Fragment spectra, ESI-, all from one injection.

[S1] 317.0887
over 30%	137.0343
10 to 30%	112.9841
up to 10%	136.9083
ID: Best ion formula, uncertain: C14H13N4O5-.

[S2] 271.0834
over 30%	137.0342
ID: Best ion formula, uncertain: C13H11N4O3-.

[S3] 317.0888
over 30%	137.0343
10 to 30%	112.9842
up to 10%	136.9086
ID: Best ion formula, uncertain: C14H13N4O5-.

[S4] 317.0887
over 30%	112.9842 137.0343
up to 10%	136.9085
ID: Best ion formula, uncertain: C14H13N4O5-.

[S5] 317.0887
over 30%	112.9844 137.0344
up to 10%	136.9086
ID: Best ion formula, uncertain: C14H13N4O5-.

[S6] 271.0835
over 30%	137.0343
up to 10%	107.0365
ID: The ion is C13H11N4O3-.

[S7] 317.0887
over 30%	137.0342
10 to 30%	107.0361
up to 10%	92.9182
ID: The ion is C14H13N4O5-.

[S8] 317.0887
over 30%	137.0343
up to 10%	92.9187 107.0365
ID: The ion is C14H13N4O5-.

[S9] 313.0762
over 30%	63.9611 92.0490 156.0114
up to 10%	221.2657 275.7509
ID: C15H14N4O2S, seen as [M-H]-; assigned to sulfaphenazole, Nc1ccc(S(=O)(=O)Nc2ccnn2-c2ccccc2)cc1.

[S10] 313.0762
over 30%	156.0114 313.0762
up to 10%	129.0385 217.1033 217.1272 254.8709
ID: Likely sulfaphenazole, Nc1ccc(S(=O)(=O)Nc2ccnn2-c2ccccc2)cc1 (C15H14N4O2S, [M-H]-). Likely class: Azoles. Estimated probability 0.83.
Ranked candidates for C15H14N4O2S [M-H]-: sulfaphenazole, Nc1ccc(S(=O)(=O)Nc2ccnn2-c2ccccc2)cc1, p=0.83 | 4-amino-N-(1-phenylpyrazol-4-yl)benzenesulfonamide, Nc1ccc(S(=O)(=O)Nc2cnn(-c3ccccc3)c2)cc1, p=0.03 | something else, p=0.14
Fragment ions: 313.0762 C15H13N4O2S- precursor | 156.0114 C4H4N4OS-•

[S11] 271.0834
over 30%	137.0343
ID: The ion is C13H11N4O3-.

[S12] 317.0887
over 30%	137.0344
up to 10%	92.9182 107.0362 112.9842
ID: Best ion formula, uncertain: C14H13N4O5-.

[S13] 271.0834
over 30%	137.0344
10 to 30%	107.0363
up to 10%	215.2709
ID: Best ion formula, uncertain: C13H11N4O3-.

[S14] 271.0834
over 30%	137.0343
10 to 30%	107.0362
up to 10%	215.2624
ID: Best ion formula, uncertain: C13H11N4O3-.

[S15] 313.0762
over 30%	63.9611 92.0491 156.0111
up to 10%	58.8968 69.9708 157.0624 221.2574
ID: C15H14N4O2S, seen as [M-H]-; assigned to sulfaphenazole, Nc1ccc(S(=O)(=O)Nc2ccnn2-c2ccccc2)cc1.
